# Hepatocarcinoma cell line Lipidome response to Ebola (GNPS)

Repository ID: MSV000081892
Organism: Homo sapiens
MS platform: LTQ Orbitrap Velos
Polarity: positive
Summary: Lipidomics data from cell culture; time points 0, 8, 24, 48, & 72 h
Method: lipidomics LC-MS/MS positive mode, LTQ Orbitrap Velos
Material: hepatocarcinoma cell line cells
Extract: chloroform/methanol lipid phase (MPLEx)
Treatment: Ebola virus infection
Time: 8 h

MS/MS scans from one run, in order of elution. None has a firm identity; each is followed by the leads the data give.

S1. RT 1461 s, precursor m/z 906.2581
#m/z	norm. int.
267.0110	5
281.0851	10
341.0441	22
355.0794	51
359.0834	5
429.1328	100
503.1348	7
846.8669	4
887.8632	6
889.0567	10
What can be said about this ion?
Reads as siloxane background ion. This scan alone may not settle the call.

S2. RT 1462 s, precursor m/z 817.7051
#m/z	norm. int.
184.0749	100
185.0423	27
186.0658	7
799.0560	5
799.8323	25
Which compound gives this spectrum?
A weak lead: SM 42:1;O2, C47H95N2O6P, [M+H]+. The selected precursor is its M+2 isotope peak.

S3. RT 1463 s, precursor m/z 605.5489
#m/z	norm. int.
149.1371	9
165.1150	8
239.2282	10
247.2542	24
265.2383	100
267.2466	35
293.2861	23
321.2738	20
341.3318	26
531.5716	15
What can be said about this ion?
Tentative composition C39H73O4+.

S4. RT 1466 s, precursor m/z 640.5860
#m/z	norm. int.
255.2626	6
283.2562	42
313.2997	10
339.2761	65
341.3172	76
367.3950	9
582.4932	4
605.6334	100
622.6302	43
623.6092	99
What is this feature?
Tentative composition C39H78NO5+. Some main peaks are unassigned, so the spectrum may be mixed.

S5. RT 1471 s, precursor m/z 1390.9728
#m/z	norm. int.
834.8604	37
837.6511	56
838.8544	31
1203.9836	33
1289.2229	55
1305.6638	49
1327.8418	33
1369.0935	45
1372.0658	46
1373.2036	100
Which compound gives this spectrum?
Tentative composition C75H142NO17P2+. Another ion of the same compound would help confirm this.

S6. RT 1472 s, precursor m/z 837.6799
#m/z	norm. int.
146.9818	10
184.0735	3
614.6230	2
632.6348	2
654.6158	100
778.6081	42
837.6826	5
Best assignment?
Losses from the precursor: C3H9N to 778.6081. Fragments: 778.6081 C44H86NNaO6P+, 654.6158 C42H81NNaO2+. Likely the lipid SM 42:1;O2 (C47H95N2O6P, [M+Na]+).

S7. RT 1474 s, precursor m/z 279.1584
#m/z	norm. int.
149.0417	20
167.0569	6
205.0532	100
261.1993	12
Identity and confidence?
The ion is C16H23O4+. This scan alone may not settle the call. Some main peaks are unassigned, so the spectrum may be mixed.

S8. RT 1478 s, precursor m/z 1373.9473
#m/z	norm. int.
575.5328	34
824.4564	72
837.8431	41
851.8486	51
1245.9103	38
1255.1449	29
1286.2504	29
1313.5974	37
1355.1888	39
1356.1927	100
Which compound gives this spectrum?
Tentative composition C75H139O17P2+. Another ion of the same compound would help confirm this.

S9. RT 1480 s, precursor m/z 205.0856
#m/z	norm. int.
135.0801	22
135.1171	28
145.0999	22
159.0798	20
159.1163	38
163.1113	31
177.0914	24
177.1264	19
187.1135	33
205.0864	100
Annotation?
Losses from the precursor: CO to 177.0914, CH2O2 to 159.0798. Tentative composition C12H13O3+. This scan alone may not settle the call.

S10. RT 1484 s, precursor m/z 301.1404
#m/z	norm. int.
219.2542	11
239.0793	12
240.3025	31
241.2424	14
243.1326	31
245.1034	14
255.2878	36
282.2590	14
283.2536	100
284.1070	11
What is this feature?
Tentative composition C16H22NaO4+. Some main peaks are unassigned, so the spectrum may be mixed.

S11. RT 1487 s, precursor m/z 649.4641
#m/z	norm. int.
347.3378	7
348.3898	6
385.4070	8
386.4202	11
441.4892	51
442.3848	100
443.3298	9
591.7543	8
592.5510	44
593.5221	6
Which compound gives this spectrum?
The ion is C42H64O3P+. The selected precursor is its M+2 isotope peak.

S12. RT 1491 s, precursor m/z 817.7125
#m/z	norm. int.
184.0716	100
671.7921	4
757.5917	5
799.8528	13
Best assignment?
Tentative composition C47H98N2O6P+. This scan alone may not settle the call.

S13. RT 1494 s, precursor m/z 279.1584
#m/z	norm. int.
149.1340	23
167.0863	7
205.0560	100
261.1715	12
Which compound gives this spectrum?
The ion is C16H23O4+. This scan alone may not settle the call. Some main peaks are unassigned, so the spectrum may be mixed.

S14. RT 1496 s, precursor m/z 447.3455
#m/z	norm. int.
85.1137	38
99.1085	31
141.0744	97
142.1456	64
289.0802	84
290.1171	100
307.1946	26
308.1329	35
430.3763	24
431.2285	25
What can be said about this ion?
Tentative composition C28H47O4+. Some main peaks are unassigned, so the spectrum may be mixed.

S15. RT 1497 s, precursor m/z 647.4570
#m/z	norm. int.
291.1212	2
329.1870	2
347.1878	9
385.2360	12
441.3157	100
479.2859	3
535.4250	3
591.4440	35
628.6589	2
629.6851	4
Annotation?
Tentative composition C42H64O3P+. This scan alone may not settle the call.
